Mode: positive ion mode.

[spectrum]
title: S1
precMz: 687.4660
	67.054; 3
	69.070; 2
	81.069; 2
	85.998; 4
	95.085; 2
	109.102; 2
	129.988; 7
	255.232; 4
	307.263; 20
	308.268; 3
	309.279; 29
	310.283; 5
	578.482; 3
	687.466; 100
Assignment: Fragments with one fitting formula: 109.102 C8H13+, 95.085 C7H11+, 81.069 C6H9+, 69.070 C5H9+, 67.054 C5H7+. Elutes at 1499 s.

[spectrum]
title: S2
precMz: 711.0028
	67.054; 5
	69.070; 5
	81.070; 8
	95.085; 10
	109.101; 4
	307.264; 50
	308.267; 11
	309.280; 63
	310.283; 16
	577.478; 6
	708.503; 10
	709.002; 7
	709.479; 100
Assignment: Fragments with one fitting formula: 95.085 C7H11+, 81.070 C6H9+, 69.070 C5H9+. Elutes at 1507 s.

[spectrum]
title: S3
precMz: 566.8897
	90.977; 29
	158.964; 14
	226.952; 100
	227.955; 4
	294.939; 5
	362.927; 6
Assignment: Reads as inorganic or metal-containing ion. Confidence 0.80. Elutes at 1643 s.

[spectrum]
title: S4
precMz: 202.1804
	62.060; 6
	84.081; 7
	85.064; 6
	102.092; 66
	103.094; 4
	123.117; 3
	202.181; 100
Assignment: Assigned ions: 102.092 C5H12NO+, 85.064 C5H9O+, 84.081 C5H10N+, 62.060 C2H8NO+. Likely 4-Hydroxy-1-(2-hydroxyethyl)-2,2,6,6-tetramethylpiperidine, CC1(C)CC(O)CC(C)(C)N1CCO (C11H23NO2, [M+H]+). Likely class: Piperidines. Confidence 0.78. Elutes at 1644 s.
Candidates for C11H23NO2 [M+H]+, with the chance of each: 4-Hydroxy-1-(2-hydroxyethyl)-2,2,6,6-tetramethylpiperidine, CC1(C)CC(O)CC(C)(C)N1CCO (0.78) | 1-hydroxy-2,2,6-trimethyl-6-propylpiperidin-4-ol, CCCC1(C)CC(O)CC(C)(C)N1O (0.03) | none of these (0.19)

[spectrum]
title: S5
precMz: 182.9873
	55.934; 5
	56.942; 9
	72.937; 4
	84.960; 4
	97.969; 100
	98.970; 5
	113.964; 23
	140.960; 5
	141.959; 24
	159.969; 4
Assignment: Reads as inorganic or metal-containing ion. Confidence 0.80. Elutes at 1689 s.

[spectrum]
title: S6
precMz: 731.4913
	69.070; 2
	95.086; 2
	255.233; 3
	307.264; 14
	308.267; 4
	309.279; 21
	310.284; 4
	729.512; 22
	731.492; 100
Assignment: Fragments with one fitting formula: 95.086 C7H11+, 69.070 C5H9+. Elutes at 1521 s.

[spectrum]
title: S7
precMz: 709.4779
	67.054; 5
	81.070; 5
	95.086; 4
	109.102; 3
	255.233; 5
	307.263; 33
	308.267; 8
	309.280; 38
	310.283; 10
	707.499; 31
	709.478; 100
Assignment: Fragments with one fitting formula: 109.102 C8H13+, 95.086 C7H11+, 81.070 C6H9+, 67.054 C5H7+. Elutes at 1507 s.

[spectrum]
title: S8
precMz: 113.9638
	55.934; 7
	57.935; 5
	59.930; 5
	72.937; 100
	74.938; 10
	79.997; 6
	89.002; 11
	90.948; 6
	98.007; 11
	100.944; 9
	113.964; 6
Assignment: Reads as inorganic or metal-containing ion. Confidence 0.80. Elutes at 1646 s.

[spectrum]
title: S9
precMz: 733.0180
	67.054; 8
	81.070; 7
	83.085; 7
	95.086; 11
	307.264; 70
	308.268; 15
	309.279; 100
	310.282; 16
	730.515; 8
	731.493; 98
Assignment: Fragments with one fitting formula: 95.086 C7H11+, 83.085 C6H11+, 81.070 C6H9+, 67.054 C5H7+. Elutes at 1519 s.

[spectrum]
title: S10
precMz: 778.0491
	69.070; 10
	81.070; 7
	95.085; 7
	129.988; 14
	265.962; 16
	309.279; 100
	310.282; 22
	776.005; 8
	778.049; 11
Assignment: Fragments with one fitting formula: 95.085 C7H11+, 81.070 C6H9+, 69.070 C5H9+. Elutes at 1634 s.

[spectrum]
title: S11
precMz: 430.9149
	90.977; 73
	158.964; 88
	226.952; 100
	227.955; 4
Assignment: Probably not a sample metabolite as such: salt cluster ion, C6H6O12Na7+. Confidence 0.84. Elutes at 1642 s.

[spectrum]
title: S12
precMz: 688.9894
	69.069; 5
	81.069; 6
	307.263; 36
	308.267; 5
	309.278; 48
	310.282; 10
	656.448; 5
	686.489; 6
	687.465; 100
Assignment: Fragments with one fitting formula: 81.069 C6H9+, 69.069 C5H9+. Elutes at 1496 s.

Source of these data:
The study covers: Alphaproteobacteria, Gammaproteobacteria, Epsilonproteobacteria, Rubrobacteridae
MS platform: maXis
Preparation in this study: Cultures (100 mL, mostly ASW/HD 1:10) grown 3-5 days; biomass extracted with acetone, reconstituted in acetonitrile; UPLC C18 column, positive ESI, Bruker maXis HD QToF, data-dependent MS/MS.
Material: bacterial cells
Extract: acetone extract of biomass
Method: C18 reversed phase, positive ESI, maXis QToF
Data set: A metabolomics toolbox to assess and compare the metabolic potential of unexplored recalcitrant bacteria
